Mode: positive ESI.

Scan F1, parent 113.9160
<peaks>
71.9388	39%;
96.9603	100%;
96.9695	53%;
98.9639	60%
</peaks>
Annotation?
Likely inorganic or metal-containing ion. Retention time: 3 s.

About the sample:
Organism: Lecanicillium psalliotae
Mass spectrometer: Xevo TQ MS
This injection: strain: H35; medium: oats
Project: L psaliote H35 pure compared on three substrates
